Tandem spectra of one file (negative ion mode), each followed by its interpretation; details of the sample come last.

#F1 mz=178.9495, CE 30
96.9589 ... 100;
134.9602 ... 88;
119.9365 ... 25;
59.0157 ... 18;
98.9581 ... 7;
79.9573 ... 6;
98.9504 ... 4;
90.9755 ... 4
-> Reads as inorganic or metal-containing ion. (p = 0.80). It comes off at 6.8 min.

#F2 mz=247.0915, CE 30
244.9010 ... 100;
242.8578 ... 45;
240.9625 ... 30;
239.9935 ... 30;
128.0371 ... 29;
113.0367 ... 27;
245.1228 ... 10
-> Best ion formula, uncertain: C9H15N2O6-. This scan alone may not settle the call. Much of the strong signal is not assigned to this ion. It comes off at 6.7 min.

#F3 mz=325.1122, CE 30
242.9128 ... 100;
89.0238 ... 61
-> Composition C12H21O10-; not identified further. This scan alone may not settle the call. Much of the strong signal is not assigned to this ion. It comes off at 6.8 min.

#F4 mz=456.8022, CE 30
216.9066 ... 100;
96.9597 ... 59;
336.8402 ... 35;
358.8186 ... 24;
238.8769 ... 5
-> Reads as inorganic or metal-containing ion. (p = 0.80). It comes off at 6.8 min.

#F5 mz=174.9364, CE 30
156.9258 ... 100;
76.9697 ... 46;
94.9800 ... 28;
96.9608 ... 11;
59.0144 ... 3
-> Reads as inorganic or metal-containing ion. (p = 0.80). It comes off at 6.8 min.

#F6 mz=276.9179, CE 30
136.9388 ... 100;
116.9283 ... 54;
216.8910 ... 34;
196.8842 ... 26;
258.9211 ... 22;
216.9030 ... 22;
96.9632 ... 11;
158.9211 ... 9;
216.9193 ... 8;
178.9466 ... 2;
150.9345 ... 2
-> Reads as inorganic or metal-containing ion. This scan alone may not settle the call. (p = 0.78). It comes off at 6.8 min.

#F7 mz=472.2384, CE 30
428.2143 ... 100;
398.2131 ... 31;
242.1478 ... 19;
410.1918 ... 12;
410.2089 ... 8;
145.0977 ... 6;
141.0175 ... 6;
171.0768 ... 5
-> Ion C20H34N5O8-, likely [M-H]- of C20H35N5O8; structure open. This scan alone may not settle the call. (p = 0.79). It comes off at 6.7 min.
Peaks: 428.2143 = C18H30N5O7- (C2H4O lost); 410.2089 = C18H28N5O6- (C2H6O2 lost); 410.1918 = C19H28N3O7- (CH6N2O lost); 242.1478 = C6H20N5O5-; 171.0768 = C7H11N2O3-; 145.0977 = C6H13N2O2-

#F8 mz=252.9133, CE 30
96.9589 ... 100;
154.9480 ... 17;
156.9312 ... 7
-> Reads as inorganic or metal-containing ion. (p = 0.80). It comes off at 6.8 min.

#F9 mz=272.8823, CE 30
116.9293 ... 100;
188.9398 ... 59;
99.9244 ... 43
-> Reads as inorganic or metal-containing ion. (p = 0.80). It comes off at 6.7 min.

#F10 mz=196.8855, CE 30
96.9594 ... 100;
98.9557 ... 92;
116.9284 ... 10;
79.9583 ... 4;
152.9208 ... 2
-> Reads as inorganic or metal-containing ion. (p = 0.80) The spectrum may be mixed. It comes off at 6.8 min.

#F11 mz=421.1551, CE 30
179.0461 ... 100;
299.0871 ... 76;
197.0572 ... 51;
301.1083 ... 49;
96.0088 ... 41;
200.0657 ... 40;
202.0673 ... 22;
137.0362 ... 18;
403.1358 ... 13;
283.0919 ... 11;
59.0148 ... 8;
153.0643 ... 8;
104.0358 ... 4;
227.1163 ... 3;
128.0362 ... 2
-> Best ion formula, uncertain: C15H25N4O10-. (p = 0.53). It comes off at 6.7 min.
Peaks: 197.0572 = C8H9N2O4-; 179.0461 = C8H7N2O3-; 137.0362 = C6H5N2O2-; 104.0358 = C3H6NO3-; 96.0088 = C4H2NO2-; 59.0148 = C2H3O2-

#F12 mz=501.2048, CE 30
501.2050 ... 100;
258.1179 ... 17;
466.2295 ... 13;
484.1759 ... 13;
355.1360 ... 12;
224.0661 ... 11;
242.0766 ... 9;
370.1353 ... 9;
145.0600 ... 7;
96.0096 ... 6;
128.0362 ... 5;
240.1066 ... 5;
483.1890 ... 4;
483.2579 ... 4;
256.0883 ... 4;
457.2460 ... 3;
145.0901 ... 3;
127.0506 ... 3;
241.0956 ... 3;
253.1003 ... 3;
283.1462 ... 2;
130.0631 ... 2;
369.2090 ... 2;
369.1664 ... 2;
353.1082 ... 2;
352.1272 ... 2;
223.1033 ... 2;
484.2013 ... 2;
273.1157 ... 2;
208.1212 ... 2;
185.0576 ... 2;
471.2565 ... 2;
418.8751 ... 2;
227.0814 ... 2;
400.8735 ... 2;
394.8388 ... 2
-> [M-H]- of C18H30N8O9; a weak lead is NC(=O)CCC(NC(=O)C(CCC(N)=O)NC(=O)C(CC(N)=O)NC(=O)C(N)CC(N)=O)C(=O)O or something close to it. (p = 0.51). It comes off at 6.8 min.
Ranked candidates for C18H30N8O9 [M-H]-: NC(=O)CCC(NC(=O)C(CCC(N)=O)NC(=O)C(CC(N)=O)NC(=O)C(N)CC(N)=O)C(=O)O (37%); none of these (63%)
Peaks: 501.2050 = C18H29N8O9- precursor; 484.1759 = C18H26N7O9- (NH3 lost); 352.1272 = C14H18N5O6-; 130.0631 = C4H8N3O2-; 128.0362 = C5H6NO3-; 127.0506 = C5H7N2O2-; 96.0096 = C4H2NO2-

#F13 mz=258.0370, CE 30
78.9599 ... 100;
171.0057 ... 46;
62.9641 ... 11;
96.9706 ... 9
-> [M-H]- of C6H14NO8P; best candidate, uncertain: glycero-3-phosphoserine, NC(COP(=O)(O)OCC(O)CO)C(=O)O. (p = 0.64). It comes off at 6.7 min.
Ranked candidates for C6H14NO8P [M-H]-: glycero-3-phosphoserine, NC(COP(=O)(O)OCC(O)CO)C(=O)O (64%); NC(COP(=O)(O)OC(CO)CO)C(=O)O (5%); none of these (31%)
Peaks: 171.0057 = C3H8O6P- (C3H5NO2 lost); 96.9706 = H2O4P-; 78.9599 = O3P-

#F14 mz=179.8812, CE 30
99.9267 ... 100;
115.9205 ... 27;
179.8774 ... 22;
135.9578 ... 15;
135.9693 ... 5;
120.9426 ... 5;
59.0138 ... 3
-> Reads as inorganic or metal-containing ion. (p = 0.80). It comes off at 6.8 min.

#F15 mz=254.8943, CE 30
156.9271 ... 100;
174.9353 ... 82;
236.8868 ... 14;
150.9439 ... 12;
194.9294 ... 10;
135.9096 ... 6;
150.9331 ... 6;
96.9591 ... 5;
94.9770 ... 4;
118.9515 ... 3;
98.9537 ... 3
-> Ion CH3O9S3-, likely [M-H]- of CH4O9S3; structure open. The spectrum may be mixed. It comes off at 6.8 min.

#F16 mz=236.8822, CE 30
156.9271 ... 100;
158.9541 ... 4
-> Best ion formula, uncertain: CHO8S3-. This ion alone may not settle the call. (p = 0.69). It comes off at 6.8 min.
Peaks: 156.9271 = CHO5S2- (SO3 lost)

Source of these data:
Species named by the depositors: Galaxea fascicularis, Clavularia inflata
Acquired on: ABI Sciex 6600 TripleTOF
Run details: material: whole coral holobiont; method: HILIC, negative mode; treatment: heat stress (33 °C); time: 72 h
Project: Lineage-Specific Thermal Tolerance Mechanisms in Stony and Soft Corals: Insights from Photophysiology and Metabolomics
